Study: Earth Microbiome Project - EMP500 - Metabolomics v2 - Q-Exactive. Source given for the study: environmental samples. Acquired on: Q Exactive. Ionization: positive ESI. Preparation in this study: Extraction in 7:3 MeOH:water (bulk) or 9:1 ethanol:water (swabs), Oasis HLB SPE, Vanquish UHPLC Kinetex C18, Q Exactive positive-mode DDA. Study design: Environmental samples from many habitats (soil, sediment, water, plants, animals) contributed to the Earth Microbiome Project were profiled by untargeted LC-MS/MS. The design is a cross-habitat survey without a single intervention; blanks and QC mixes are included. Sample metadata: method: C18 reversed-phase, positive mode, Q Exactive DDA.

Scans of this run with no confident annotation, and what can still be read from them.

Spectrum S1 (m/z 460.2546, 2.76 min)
major [> 10 %] | 216.1231 [C10H18NO4+], 123.1166 [C9H15+], 460.2539 [C22H38NO9+ precursor], 159.0650 [C7H11O4+], 246.1330 [C11H20NO5+], 86.0964 [C5H12N+], 84.0808 [C5H10N+], 81.0701 [C6H9+]
minor [≤ 10 %] | 102.0911 [C5H12NO+], 189.0761 [C8H13O5+]
Annotation: Likely formula C22H37NO9 ([M+H]+, ion C22H38NO9+). Confidence 0.82.
Structure candidates for C22H37NO9 [M+H]+, most likely first: COC(=O)CCC(=O)OC1CC(C)(C)N(CCOC(=O)CCC(=O)OCCO)C(C)(C)C1 (in silico), p=20% | something else, p=80%

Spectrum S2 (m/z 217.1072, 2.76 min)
major [> 10 %] | 155.0702 [C8H11O3+ (loss of C2H6O2)], 217.1061 [C10H17O5+ precursor], 111.0441 [C6H7O2+ (loss of C4H10O3)], 173.0809 [C8H13O4+ (loss of C2H4O)], 129.0543 [C6H9O3+ (loss of C4H8O2)], 83.0493 [C5H7O+ (loss of C5H10O4)]
minor [≤ 10 %] | 101.0597 [C5H9O2+ (loss of C5H8O3)], 70.0655, 55.0548 [C4H7+ (loss of C6H10O5)], 127.0754 [C7H11O2+ (loss of C3H6O3)]
Annotation: [M+H]+ of C10H16O5; best candidate, uncertain: Lactone G (AA-DEG), O=C1CCCCC(=O)OCCOCCO1. Confidence 0.61.
Structure candidates for C10H16O5 [M+H]+, most likely first: Lactone G (AA-DEG), O=C1CCCCC(=O)OCCOCCO1, p=61% | something else, p=39%

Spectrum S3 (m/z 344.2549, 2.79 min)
major [> 10 %] | 86.0965 [C5H12N+], 185.1647 [C10H21N2O+ (loss of C7H13NO3)], 72.0810 [C4H10N+], 213.1596 [C11H21N2O2+ (loss of C6H13NO2)]
minor [≤ 10 %] | 199.1795 [C11H23N2O+ (loss of C6H11NO3)], 245.1855 [C12H25N2O3+ (loss of C5H9NO)], 227.1746, 70.0655, 69.0702, 55.0547
Annotation: Tentatively Val-Leu-Ile, CCC(C)C(NC(=O)C(CC(C)C)NC(=O)C(N)C(C)C)C(=O)O or a related isomer (C17H33N3O4, [M+H]+). Likely class: Polypeptides. Confidence 0.52.
Structure candidates for C17H33N3O4 [M+H]+, most likely first: Val-Ile-Ile, CCC(C)C(NC(=O)C(NC(=O)C(N)C(C)C)C(C)CC)C(=O)O, p=6% | Val-Ile-Leu, CCC(C)C(NC(=O)C(N)C(C)C)C(=O)NC(CC(C)C)C(=O)O, p=4% | Val-Leu-Ile, CCC(C)C(NC(=O)C(CC(C)C)NC(=O)C(N)C(C)C)C(=O)O, p=3% | something else, p=87%

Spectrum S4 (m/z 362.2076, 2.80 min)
major [> 10 %] | 116.0706 [C5H10NO2+], 120.0807 [C8H10N+], 72.0810 [C4H10N+], 219.1494 [C13H19N2O+ (loss of C6H9NO3)], 247.1442 [C14H19N2O2+ (loss of C5H9NO2)], 70.0655 [C4H8N+]
minor [≤ 10 %] | 86.0965 [C5H12N+], 263.1393 [C14H19N2O3+ (loss of C5H9NO)], 265.1155, 303.9000
Annotation: Tentatively Val-Phe-Pro, CC(C)C(N)C(=O)NC(Cc1ccccc1)C(=O)N1CCCC1C(=O)O or a related isomer (C19H27N3O4, [M+H]+). Confidence 0.51.
Structure candidates for C19H27N3O4 [M+H]+, most likely first: Val-Phe-Pro, CC(C)C(N)C(=O)NC(Cc1ccccc1)C(=O)N1CCCC1C(=O)O, p=43% | something else, p=57%

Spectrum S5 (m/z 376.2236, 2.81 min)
major [> 10 %] | 116.0705 [C5H10NO2+], 120.0807 [C8H10N+], 86.0965 [C5H12N+], 233.1647 [C14H21N2O+ (loss of C6H9NO3)], 70.0654 [C4H8N+], 261.1595 [C15H21N2O2+ (loss of C5H9NO2)]
minor [≤ 10 %] | 199.1799 [C11H23N2O+ (loss of C9H7NO3)], 72.0811, 365.4021, 227.1739
Annotation: Tentatively Leu-Phe-Pro, CC(C)CC(N)C(=O)NC(Cc1ccccc1)C(=O)N1CCCC1C(=O)O or a related isomer (C20H29N3O4, [M+H]+). Likely class: Carboxylic acids and derivatives. Confidence 0.52.
Structure candidates for C20H29N3O4 [M+H]+, most likely first: Leu-Phe-Pro, CC(C)CC(N)C(=O)NC(Cc1ccccc1)C(=O)N1CCCC1C(=O)O, p=24% | Ile-Phe-Pro, CCC(C)C(N)C(=O)NC(Cc1ccccc1)C(=O)N1CCCC1C(=O)O, p=9% | Phe-Leu-Pro, CC(C)CC(NC(=O)C(N)Cc1ccccc1)C(=O)N1CCCC1C(=O)O, p=4% | Phe-Ile-Pro, CCC(C)C(NC(=O)C(N)Cc1ccccc1)C(=O)N1CCCC1C(=O)O, p=4% | something else, p=59%

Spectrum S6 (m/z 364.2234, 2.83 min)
major [> 10 %] | 72.0810 [C4H10N+], 171.1490 [C9H19N2O+ (loss of C10H11NO3)], 199.1440 [C10H19N2O2+ (loss of C9H11NO2)]
minor [≤ 10 %] | 120.0806 [C8H10N+], 166.0864 [C9H12NO2+ (loss of C10H18N2O2)], 136.0617, 265.1550 [C14H21N2O3+ (loss of C5H9NO)], 70.0655 [C4H8N+], 55.0546, 86.0964
Annotation: [M+H]+ of C19H29N3O4; probably Val-Val-Phe, CC(C)C(N)C(=O)NC(C(=O)NC(Cc1ccccc1)C(=O)O)C(C)C or a near isomer. Likely class: Polypeptides. Confidence 0.76.
Structure candidates for C19H29N3O4 [M+H]+, most likely first: Val-Val-Phe, CC(C)C(N)C(=O)NC(C(=O)NC(Cc1ccccc1)C(=O)O)C(C)C, p=76% | something else, p=24%

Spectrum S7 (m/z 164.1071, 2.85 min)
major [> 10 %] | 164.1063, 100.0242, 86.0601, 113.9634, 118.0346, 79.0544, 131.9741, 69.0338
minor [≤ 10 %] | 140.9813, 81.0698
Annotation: Ion formula C10H14NO+; adduct and structure open.

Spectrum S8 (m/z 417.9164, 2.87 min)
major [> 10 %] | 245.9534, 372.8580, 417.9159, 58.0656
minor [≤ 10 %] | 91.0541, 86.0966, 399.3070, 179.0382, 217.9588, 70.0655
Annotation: Likely inorganic or metal-containing ion. Confidence 0.80.

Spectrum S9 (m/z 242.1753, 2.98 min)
major [> 10 %] | 242.1747 [C13H24NO3+ precursor], 132.0654 [C5H10NO3+ (loss of C8H14)], 58.0656 [C3H8N+ (loss of C10H16O3)], 123.1168 [C9H15+ (loss of C4H9NO3)], 56.0501 [C3H6N+ (loss of C10H18O3)], 102.0915 [C5H12NO+ (loss of C8H12O2)]
minor [≤ 10 %] | 129.1025, 173.1033, 95.0854 [C7H11+ (loss of C6H13NO3)], 104.0699 [C4H10NO2+ (loss of C9H14O)]
Annotation: Ion formula probably C13H24NO3+. Confidence 0.55.

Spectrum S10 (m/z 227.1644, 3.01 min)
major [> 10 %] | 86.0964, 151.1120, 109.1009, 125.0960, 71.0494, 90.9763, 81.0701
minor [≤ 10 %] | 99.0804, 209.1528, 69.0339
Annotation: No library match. Formula: undetermined. Fragments with one fitting formula: 151.1120 C10H15O+, 125.0960 C8H13O+, 109.1009 C8H13+, 99.0804 C6H11O+, 81.0701 C6H9+, 71.0494 C4H7O+, 69.0339 C4H5O+.

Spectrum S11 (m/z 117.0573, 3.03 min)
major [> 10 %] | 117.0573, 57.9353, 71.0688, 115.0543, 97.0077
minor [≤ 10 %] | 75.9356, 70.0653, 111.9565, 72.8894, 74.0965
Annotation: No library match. Formula: undetermined.

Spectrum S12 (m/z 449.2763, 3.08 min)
major [> 10 %] | 86.0965 [C5H12N+], 126.0913 [C7H12NO+], 120.0806 [C8H10N+], 284.1978, 84.0810 [C5H10N+]
minor [≤ 10 %] | 233.1636, 175.0867 [C10H11N2O+], 185.1657 [C10H21N2O+], 130.0648 [C9H8N+], 336.1909 [C17H26N3O4+ (loss of C6H11NO)]
Annotation: Ion formula probably C23H37N4O5+. Confidence 0.69.

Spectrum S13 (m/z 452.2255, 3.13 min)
major [> 10 %] | 298.2010 [C16H28NO4+ (loss of C5H7NaO4)], 84.0809 [C5H10N+], 166.1589 [C11H20N+], 123.1166 [C9H15+], 452.2305 [C21H35NNaO8+ precursor]
minor [≤ 10 %] | 110.0963 [C7H12N+], 86.0964 [C5H12N+], 70.0654, 115.0382, 81.0700
Annotation: [M+Na]+ of C21H35NO8; best candidate, uncertain: COC(=O)CCC(=O)OCCN1C(C)(C)CC(OC(=O)CCC(=O)OC)CC1(C)C. Confidence 0.52.
Structure candidates for C21H35NO8 [M+Na]+, most likely first: COC(=O)CCC(=O)OCCN1C(C)(C)CC(OC(=O)CCC(=O)OC)CC1(C)C, p=52% | something else, p=48%

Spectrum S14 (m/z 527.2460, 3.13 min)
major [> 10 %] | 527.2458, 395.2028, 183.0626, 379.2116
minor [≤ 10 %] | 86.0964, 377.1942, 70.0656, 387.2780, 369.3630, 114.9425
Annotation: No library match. Formula: undetermined. Mass differences fit C5H8O4 to 395.2028. Fragments with one fitting formula: 86.0964 C5H12N+. Often a marker: 86.0964 (leucine or isoleucine immonium); isomers are possible.

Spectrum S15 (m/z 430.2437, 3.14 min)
major [> 10 %] | 216.1230 [C10H18NO4+], 123.1167 [C9H15+], 159.0651 [C7H11O4+ (piece *CCOC(=O)CCC(=O)OC)], 430.2432 [C21H36NO8+ precursor], 115.0389 [C5H7O3+ (piece *C(=O)CCC(=O)OC)]
minor [≤ 10 %] | 81.0699 [C6H9+], 84.0808 [C5H10N+ tetrahydropyridinium (piperidine type)], 102.0912 [C5H12NO+], 99.0440 [C5H7O2+], 176.0918 [C7H14NO4+]
Annotation: [M+H]+ of C21H35NO8, probably COC(=O)CCC(=O)OCCN1C(C)(C)CC(OC(=O)CCC(=O)OC)CC1(C)C. Confidence 0.78.
Structure candidates for C21H35NO8 [M+H]+, most likely first: COC(=O)CCC(=O)OCCN1C(C)(C)CC(OC(=O)CCC(=O)OC)CC1(C)C, p=78% | something else, p=22%
